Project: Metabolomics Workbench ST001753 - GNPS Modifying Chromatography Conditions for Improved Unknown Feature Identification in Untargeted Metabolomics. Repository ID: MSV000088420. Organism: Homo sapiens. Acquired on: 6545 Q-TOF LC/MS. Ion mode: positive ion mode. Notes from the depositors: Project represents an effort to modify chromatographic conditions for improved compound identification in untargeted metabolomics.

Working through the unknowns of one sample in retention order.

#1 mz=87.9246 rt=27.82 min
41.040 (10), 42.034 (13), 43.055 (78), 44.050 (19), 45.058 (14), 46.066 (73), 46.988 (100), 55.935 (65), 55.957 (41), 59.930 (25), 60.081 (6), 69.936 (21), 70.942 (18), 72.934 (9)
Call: Mass differences fit CO to 59.930.

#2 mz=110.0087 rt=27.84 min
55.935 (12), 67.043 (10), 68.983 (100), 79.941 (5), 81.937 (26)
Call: Likely inorganic or metal-containing ion. Estimated probability 0.80.

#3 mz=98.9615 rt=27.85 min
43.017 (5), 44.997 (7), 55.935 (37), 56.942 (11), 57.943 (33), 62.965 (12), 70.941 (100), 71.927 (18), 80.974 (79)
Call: Likely inorganic or metal-containing ion. Estimated probability 0.80.

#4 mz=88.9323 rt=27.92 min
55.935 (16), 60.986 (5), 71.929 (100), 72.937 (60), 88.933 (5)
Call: Likely inorganic or metal-containing ion. Estimated probability 0.80.

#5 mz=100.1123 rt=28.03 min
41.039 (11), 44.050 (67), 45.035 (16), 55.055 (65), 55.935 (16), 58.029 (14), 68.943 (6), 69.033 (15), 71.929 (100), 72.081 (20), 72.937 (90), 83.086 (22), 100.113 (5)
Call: C6H14N+; most likely C6H13N as [M+H]+. No structure assigned. Some main peaks are unassigned, so the spectrum may be mixed.

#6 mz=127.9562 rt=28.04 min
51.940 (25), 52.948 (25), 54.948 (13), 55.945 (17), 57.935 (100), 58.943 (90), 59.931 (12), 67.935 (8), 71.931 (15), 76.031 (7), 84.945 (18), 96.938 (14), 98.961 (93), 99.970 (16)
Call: Likely inorganic or metal-containing ion. Estimated probability 0.80.

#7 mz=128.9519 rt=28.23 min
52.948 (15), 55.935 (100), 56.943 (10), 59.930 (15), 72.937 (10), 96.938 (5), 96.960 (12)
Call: Likely inorganic or metal-containing ion. Estimated probability 0.80.

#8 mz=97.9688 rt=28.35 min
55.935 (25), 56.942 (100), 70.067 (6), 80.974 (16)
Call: Likely inorganic or metal-containing ion. Estimated probability 0.80.

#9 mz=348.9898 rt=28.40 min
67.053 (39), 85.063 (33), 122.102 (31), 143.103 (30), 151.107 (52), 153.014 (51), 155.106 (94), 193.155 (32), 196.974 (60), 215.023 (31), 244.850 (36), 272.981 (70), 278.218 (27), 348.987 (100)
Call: Tentative composition C9H18Cl3NaO4P+.

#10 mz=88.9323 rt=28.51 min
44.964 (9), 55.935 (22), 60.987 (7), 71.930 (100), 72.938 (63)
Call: Likely inorganic or metal-containing ion. Estimated probability 0.80.

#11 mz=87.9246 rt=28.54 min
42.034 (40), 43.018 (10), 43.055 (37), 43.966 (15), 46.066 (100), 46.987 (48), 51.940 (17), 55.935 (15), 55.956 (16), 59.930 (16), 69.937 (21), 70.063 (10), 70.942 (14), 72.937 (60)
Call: Mass differences fit CO to 59.930.

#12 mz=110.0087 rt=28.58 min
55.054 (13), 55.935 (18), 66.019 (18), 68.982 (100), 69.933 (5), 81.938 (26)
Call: Likely inorganic or metal-containing ion. Estimated probability 0.80.

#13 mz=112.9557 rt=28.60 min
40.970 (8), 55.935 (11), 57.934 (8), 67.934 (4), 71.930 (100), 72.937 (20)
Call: Likely inorganic or metal-containing ion. Estimated probability 0.80.

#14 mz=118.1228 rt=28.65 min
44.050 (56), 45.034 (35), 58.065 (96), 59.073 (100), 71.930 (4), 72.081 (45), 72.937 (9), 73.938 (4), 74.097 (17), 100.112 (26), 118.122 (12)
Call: [M+H]+ of C6H15NO, probably N,N-Diethylethanolamine, CCN(CC)CCO. Estimated probability 0.80.
Fragment ions: 118.122 C6H16NO+ precursor; 100.112 C6H14N+; 74.097 C4H12N+; 72.081 C4H10N+; 58.065 C3H8N+; 45.034 C2H5O+; 44.050 C2H6N+
Possible structures for C6H15NO [M+H]+ (probability): N,N-Diethylethanolamine, CCN(CC)CCO 0.80; none of these 0.20

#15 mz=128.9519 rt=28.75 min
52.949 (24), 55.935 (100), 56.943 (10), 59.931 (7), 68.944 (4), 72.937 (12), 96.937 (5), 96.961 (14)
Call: Likely inorganic or metal-containing ion. Estimated probability 0.80.
